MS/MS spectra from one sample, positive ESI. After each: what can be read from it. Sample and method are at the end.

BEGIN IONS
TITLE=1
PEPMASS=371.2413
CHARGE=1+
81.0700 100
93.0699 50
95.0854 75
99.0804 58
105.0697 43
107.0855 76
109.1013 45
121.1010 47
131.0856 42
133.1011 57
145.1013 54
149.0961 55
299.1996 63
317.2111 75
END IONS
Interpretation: C20H35O6+; most likely C20H34O6 as [M+H]+. No structure assigned. Estimated probability 0.81. RT 4.3 min.
Peak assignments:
81.0700 C6H9+
93.0699 C7H9+
95.0854 C7H11+
99.0804 C6H11O+
105.0697 C8H9+
107.0855 C8H11+
109.1013 C8H13+
121.1010 C9H13+
131.0856 C10H11+
133.1011 C10H13+
145.1013 C11H13+
149.0961 C10H13O+
299.1996 C20H27O2+ loss of H8O4
317.2111 C20H29O3+ loss of 3 H2O

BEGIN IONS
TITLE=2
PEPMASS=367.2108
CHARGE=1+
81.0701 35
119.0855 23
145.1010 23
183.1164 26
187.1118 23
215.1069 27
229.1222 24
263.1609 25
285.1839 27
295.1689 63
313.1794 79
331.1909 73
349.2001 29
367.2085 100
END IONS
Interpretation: Neutral losses: H2O to 349.2001, 2 H2O to 331.1909, 3 H2O to 313.1794. By mass alone: 145.1010 C11H13+, 119.0855 C9H11+, 81.0701 C6H9+. RT 4.3 min.

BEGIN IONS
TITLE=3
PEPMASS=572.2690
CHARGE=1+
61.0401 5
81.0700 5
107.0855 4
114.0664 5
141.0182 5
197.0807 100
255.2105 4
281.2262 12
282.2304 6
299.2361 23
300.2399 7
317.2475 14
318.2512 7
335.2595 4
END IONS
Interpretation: Best ion formula, uncertain: C27H42NO12+. This scan alone may not settle the call. Estimated probability 0.70. RT 4.3 min.
Peak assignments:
81.0700 C6H9+
107.0855 C8H11+
141.0182 C6H5O4+
197.0807 C10H13O4+
255.2105 C19H27+
281.2262 C21H29+
299.2361 C21H31O+
317.2475 C21H33O2+
335.2595 C21H35O3+

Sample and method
Source: Homo sapiens
MS platform: Q Exactive
Preparation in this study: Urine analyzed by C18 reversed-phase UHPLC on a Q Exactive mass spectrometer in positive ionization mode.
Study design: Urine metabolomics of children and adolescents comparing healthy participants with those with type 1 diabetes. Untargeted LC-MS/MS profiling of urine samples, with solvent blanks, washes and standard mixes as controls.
Sample: material: urine; method: C18 RP-UHPLC positive mode, Q Exactive; clinical group: type 1 diabetes
Study: SEED Grants - - Urine
Keywords: GNPS, Urine, SEED Grants, Metabolomics
